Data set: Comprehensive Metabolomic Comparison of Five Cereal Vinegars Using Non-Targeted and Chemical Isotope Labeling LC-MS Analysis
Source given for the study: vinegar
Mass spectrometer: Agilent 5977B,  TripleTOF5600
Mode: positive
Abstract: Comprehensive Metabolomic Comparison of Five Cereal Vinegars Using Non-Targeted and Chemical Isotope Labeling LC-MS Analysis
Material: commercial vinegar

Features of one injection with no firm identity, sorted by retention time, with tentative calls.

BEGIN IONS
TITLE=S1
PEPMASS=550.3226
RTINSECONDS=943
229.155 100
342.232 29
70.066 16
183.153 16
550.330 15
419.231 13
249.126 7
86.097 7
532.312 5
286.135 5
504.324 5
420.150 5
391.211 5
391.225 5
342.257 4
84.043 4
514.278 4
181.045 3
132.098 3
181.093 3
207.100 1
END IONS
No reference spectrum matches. No confident formula. Small ions: 86.097 C5H12N+, 70.066 C4H8N+. Often a marker: 70.066 (proline immonium); isomers are possible.

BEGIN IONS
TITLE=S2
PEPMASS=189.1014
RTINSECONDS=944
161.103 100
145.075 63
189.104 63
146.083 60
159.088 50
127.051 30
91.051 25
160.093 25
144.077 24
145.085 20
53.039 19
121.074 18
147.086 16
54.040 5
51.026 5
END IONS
Ion formula probably C11H13N2O+. A better scan would help confirm this.

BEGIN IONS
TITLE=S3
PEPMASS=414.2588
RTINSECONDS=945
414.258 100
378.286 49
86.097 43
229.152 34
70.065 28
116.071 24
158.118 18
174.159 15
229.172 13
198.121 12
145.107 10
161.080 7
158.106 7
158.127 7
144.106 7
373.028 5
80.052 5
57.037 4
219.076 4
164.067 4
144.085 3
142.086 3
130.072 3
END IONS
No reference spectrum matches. No confident formula. Small ions: 116.071 C5H10NO2+, 86.097 C5H12N+, 70.065 C4H8N+. Often a marker: 86.097 (leucine or isoleucine immonium), 70.065 (proline immonium); isomers are possible.

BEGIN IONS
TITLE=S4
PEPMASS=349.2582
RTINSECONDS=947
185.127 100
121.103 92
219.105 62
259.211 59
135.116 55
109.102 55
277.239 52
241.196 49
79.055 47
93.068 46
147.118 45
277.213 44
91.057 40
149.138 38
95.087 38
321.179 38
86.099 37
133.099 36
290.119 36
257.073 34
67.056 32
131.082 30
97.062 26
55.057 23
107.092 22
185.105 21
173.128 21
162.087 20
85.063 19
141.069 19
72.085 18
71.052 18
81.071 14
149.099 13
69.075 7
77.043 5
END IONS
Ion formula probably C18H37O6+. This spectrum alone may not be enough to confirm it. Some main peaks are unassigned, so the spectrum may be mixed.

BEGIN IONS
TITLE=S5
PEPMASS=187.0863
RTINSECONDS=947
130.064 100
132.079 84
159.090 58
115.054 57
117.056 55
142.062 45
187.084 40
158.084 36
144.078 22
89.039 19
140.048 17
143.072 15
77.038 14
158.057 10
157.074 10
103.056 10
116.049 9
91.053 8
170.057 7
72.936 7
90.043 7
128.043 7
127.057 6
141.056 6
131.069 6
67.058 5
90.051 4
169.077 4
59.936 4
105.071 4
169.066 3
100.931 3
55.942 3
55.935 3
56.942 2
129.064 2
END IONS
Ion formula probably C11H11N2O+. This spectrum alone may not be enough to confirm it.

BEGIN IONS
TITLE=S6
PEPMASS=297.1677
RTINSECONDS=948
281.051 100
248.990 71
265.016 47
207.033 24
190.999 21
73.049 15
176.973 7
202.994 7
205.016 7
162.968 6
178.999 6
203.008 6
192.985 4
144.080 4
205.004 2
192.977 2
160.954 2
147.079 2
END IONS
Reads as siloxane background ion.

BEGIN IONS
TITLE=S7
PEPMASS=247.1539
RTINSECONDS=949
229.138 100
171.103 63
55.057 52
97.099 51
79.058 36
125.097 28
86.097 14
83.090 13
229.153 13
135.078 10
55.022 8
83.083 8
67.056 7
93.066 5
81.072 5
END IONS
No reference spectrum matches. No confident formula. Small ions: 125.097 C8H13O+, 86.097 C5H12N+.

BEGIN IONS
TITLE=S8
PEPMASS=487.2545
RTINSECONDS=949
116.071 100 C5H10NO2+
86.098 61 C5H12N+
70.068 39
231.109 35 C8H15N4O4+
229.157 32 C11H21N2O3+
120.079 23
372.186 22 C24H24N2O2+•
84.047 18
372.205 16 C21H28N2O4+•
344.206 15
259.111 13
469.341 12
286.128 11
195.116 9 C15H15+
269.091 8
229.142 7
167.084 6
146.117 6
188.086 4
294.245 3
END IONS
Ion formula probably C25H35N4O6+.
Possible structures for C25H34N4O6 [M+H]+ (probability): CC(C)CC(NC(=O)C(Cc1ccccc1)NC(=O)C1CCC(=O)N1)C(=O)N1CCCC1C(=O)O (in silico), p=14%; none of these, p=86%

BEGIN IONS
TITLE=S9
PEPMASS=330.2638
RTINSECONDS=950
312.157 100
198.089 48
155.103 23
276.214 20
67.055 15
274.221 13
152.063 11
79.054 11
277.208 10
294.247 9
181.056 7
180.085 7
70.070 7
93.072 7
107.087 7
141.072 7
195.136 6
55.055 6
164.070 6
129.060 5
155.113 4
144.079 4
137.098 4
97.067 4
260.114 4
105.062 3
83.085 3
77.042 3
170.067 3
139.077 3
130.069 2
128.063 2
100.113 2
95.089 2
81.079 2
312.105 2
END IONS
Ion formula probably C18H36NO4+. Some main peaks are unassigned, so the spectrum may be mixed.

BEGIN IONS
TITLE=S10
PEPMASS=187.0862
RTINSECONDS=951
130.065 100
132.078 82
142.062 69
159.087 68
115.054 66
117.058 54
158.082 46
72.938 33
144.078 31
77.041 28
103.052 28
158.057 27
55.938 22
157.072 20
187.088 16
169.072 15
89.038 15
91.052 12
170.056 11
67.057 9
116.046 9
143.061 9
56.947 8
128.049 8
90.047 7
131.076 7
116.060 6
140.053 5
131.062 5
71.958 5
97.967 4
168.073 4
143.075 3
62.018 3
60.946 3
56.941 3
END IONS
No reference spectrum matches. No confident formula. Small ions: 130.065 C9H8N+, 115.054 C9H7+. Often a marker: 130.065 (indole methylene); isomers are possible.

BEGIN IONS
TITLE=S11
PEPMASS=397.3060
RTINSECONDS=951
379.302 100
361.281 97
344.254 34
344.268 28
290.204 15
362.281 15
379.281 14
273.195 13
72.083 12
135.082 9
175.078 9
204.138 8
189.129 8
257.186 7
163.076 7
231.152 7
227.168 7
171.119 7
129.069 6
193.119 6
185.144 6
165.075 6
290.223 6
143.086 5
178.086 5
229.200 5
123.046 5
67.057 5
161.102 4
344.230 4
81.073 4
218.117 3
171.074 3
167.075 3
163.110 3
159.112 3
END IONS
Ion C22H41N2O4+, likely [M+H]+ of C22H40N2O4; structure open.

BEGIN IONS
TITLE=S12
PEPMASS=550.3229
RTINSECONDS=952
326.208 100 C16H28N3O4+
378.254 28 C24H32N3O+
70.067 21
183.145 18
229.148 17 C15H19NO+•
419.197 12 C20H27N4O6+
239.131 9 C14H15N4+
322.164 9
322.185 9
419.228 7 C21H31N4O5+
211.136 6
272.105 6
229.161 4 C16H21O+
197.129 4
435.260 3
98.057 2
399.058 2
381.128 2
249.084 1
152.110 1
144.099 1
END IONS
Ion formula probably C27H44N5O7+.
Possible structures for C27H43N5O7 [M+H]+ (probability): CCC(C)C(NC(=O)C1CCCN1C(=O)C(NC(=O)C1CCC(=O)N1)C(C)CC)C(=O)N1CCCC1C(=O)O (in silico), p=11%; none of these, p=89%

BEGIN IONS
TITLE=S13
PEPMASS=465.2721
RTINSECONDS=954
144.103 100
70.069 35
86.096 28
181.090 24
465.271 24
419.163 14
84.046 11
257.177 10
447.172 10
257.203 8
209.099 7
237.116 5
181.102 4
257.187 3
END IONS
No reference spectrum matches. No confident formula. Small ions: 86.096 C5H12N+, 84.046 C4H6NO+. Often a marker: 86.096 (leucine or isoleucine immonium); isomers are possible.

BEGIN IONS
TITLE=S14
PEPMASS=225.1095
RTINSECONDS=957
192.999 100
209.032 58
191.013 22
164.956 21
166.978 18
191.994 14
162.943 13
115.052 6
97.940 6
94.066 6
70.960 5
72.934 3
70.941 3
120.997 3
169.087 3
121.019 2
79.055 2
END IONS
Ion formula C10H18NaO4+; adduct and structure open. Another ion of the same compound would help confirm this. Some main peaks are unassigned, so the spectrum may be mixed.

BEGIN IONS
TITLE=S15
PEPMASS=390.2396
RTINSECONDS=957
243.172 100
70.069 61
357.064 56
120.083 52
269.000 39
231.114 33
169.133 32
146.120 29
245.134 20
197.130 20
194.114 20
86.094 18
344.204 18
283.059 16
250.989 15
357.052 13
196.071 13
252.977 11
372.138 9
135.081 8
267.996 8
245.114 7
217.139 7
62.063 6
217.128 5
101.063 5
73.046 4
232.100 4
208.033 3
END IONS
Ion formula probably C21H32N3O4+. Some main peaks are unassigned, so the spectrum may be mixed.

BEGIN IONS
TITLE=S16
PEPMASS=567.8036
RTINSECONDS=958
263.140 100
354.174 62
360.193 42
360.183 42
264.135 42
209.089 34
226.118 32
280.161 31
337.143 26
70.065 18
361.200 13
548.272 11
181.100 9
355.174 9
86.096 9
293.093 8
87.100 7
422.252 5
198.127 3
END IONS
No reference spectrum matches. No confident formula. Small ions: 86.096 C5H12N+, 70.065 C4H8N+. Often a marker: 70.065 (proline immonium); isomers are possible.
